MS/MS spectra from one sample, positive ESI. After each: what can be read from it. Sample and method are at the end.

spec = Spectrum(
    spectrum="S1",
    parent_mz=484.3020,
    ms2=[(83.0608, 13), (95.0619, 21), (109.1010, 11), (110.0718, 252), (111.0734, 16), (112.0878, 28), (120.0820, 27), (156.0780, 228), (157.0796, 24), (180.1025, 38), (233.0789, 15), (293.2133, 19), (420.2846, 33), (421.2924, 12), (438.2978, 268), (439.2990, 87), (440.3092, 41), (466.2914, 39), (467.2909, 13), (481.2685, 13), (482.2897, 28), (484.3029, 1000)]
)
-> Precursor loses H2O to 466.2914, CH2O2 to 438.2978, CH2O2 + H2O to 420.2846. Low-mass fragments fit 120.0820 C8H10N+, 95.0619 C5H7N2+. Formula candidates: C24H42N3O7+, score 0.43. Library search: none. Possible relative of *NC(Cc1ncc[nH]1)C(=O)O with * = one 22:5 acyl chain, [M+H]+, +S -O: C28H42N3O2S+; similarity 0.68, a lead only. RT = 3.7 min

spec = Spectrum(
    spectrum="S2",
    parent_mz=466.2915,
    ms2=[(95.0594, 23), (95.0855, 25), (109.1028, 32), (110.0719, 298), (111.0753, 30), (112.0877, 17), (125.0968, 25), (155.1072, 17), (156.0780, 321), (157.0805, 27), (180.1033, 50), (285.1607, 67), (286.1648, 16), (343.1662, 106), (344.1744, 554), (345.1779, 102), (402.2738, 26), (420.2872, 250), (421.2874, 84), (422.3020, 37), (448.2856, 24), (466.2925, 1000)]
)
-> Precursor loses CH2O2 to 420.2872. Low-mass fragments fit 109.1028 C8H13+. No formula scored well. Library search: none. RT = 3.8 min

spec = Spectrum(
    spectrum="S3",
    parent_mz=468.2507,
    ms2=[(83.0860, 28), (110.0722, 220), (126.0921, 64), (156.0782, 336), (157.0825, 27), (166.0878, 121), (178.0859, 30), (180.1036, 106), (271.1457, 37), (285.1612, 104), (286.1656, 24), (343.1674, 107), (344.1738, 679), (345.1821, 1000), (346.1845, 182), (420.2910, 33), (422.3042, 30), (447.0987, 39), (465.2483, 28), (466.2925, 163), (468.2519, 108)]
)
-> Formula candidates: C26H34N3O5+, score 0.24. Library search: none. RT = 3.9 min

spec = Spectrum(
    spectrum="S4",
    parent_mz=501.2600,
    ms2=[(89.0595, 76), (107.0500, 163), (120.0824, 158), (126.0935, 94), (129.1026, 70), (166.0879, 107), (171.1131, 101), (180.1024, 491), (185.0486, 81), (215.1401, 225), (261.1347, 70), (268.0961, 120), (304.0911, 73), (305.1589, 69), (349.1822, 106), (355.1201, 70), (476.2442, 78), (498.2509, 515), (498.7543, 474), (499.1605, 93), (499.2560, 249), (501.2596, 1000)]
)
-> Low-mass fragments fit 126.0935 C7H12NO+, 120.0824 C8H10N+, 89.0595 C4H9O2+. No formula scored well. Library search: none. RT = 3.6 min

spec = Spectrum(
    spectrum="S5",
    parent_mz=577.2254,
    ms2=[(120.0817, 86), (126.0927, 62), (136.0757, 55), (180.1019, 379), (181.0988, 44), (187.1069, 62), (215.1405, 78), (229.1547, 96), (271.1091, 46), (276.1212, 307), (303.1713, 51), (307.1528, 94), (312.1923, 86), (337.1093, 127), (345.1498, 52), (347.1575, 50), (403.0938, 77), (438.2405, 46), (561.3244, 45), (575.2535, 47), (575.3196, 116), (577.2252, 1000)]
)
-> Low-mass fragments fit 120.0817 C8H10N+. No formula scored well. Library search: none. RT = 3.5 min

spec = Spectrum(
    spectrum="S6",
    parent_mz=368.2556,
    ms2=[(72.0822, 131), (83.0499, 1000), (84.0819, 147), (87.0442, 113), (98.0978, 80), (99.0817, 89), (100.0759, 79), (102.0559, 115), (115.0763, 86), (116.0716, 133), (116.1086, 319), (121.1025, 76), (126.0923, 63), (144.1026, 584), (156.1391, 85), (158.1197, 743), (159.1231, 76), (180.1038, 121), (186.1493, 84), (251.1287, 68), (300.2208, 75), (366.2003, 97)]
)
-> Low-mass fragments fit 158.1197 C8H16NO2+, 121.1025 C9H13+, 116.1086 C6H14NO+, 116.0716 C5H10NO2+, 102.0559 C4H8NO2+, 98.0978 C6H12N+, 87.0442 C4H7O2+, 84.0819 C5H10N+, 72.0822 C4H10N+. Formula candidates: C19H34N3O4+, score 0.49. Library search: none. RT = 3.6 min

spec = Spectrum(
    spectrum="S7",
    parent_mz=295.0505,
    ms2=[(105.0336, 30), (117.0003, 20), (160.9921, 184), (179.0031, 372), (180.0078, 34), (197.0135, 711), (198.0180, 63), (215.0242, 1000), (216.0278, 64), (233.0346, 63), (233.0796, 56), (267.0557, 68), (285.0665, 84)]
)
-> Likely metal adduct ion. RT = 3.7 min

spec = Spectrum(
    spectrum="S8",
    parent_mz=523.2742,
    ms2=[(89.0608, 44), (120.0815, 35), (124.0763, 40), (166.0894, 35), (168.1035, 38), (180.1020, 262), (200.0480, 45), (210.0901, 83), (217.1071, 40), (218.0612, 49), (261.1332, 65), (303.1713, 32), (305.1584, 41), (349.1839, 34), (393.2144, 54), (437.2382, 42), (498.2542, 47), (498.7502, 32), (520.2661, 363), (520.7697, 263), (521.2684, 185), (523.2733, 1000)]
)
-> Low-mass fragments fit 120.0815 C8H10N+, 89.0608 C4H9O2+. No formula scored well. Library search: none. RT = 3.6 min

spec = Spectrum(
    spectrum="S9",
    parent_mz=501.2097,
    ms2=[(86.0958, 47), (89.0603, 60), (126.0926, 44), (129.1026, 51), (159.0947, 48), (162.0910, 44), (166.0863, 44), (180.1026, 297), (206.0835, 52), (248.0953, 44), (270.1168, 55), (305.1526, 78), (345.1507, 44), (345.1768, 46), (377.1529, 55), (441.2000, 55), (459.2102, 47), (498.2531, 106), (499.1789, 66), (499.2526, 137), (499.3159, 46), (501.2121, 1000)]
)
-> Low-mass fragments fit 89.0603 C4H9O2+, 86.0958 C5H12N+. No formula scored well. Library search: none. RT = 3.6 min

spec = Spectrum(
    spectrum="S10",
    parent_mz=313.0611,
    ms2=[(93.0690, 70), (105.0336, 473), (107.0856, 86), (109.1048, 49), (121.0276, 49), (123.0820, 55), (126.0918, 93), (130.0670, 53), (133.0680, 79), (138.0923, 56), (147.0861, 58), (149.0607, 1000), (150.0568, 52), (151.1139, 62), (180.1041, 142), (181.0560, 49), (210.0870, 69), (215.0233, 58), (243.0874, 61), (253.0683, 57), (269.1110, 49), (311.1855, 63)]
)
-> Low-mass fragments fit 130.0670 C9H8N+, 123.0820 C8H11O+. No formula scored well. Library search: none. RT = 3.7 min

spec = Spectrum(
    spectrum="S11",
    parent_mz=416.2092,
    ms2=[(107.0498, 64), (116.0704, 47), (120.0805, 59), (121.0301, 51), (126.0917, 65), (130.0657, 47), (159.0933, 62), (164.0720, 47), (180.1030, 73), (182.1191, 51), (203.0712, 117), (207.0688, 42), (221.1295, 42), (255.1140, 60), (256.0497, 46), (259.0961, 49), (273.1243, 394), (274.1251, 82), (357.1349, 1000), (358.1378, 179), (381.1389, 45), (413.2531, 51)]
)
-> Precursor loses C3H9N to 357.1349. No formula scored well. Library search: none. RT = 3.4 min

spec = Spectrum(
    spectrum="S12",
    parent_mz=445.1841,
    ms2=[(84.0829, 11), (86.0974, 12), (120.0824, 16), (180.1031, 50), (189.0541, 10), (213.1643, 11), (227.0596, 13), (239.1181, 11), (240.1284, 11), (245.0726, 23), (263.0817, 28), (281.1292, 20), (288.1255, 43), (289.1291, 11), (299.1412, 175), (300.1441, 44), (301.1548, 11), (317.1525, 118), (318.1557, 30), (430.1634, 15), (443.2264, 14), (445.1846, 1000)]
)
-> C22H30NaO8+; most likely C22H30O8 as [M+Na]+. No structure assigned. Another ion of the same compound would help confirm this. RT = 3.5 min.
Annotated peaks: m/z 445.1846 C22H30NaO8+ precursor | m/z 189.0541 C9H10NaO3+

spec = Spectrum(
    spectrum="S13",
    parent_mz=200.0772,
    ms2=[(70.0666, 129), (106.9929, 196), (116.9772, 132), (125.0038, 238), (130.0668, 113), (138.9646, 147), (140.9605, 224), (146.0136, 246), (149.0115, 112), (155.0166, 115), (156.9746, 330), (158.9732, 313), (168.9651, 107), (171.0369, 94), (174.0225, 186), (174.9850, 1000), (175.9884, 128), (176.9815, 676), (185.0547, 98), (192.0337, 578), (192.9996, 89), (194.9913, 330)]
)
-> Low-mass fragments fit 70.0666 C4H8N+. No formula scored well. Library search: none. RT = 3.4 min

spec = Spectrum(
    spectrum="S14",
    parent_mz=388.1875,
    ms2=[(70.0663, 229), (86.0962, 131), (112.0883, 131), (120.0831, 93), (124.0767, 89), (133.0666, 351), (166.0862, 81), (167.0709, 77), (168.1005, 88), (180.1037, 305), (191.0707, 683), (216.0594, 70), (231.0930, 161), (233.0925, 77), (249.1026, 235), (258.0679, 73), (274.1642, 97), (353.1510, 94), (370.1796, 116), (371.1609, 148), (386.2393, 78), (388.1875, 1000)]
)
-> Tentative composition C20H26N3O5+. RT = 3.6 min.
Annotated peaks: m/z 388.1875 C20H26N3O5+ precursor | m/z 371.1609 C20H23N2O5+ (loss of NH3) | m/z 370.1796 C20H24N3O4+ (loss of H2O) | m/z 353.1510 C20H21N2O4+ (loss of H2O + NH3) | m/z 258.0679 C18H10O2+• | m/z 249.1026 C13H15NO4+• | m/z 233.0925 C12H13N2O3+ | m/z 191.0707 C11H11O3+ | m/z 180.1037 C10H14NO2+ | m/z 167.0709 C9H11O3+ | m/z 166.0862 C9H12NO2+ | m/z 133.0666 C9H9O+ | m/z 124.0767 C7H10NO+ | m/z 112.0883 C5H10N3+ | m/z 86.0962 C5H12N+ | m/z 70.0663 C4H8N+

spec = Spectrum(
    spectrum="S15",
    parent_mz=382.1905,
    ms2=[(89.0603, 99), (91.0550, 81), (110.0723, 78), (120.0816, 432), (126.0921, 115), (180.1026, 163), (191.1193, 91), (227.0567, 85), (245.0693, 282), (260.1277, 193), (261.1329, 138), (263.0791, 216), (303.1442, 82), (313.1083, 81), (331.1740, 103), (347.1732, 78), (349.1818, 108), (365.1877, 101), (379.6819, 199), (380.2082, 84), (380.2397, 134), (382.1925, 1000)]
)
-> Low-mass fragments fit 120.0816 C8H10N+, 91.0550 C7H7+, 89.0603 C4H9O2+. No formula scored well. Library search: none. RT = 3.5 min

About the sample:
Organism: Homo sapiens
Instrument: impact
Study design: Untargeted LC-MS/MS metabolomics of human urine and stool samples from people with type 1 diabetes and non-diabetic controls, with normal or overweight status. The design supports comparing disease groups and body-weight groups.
Sample metadata: material: Stool; method: C18 RP-UHPLC, positive mode, Bruker Maxis Impact
Study: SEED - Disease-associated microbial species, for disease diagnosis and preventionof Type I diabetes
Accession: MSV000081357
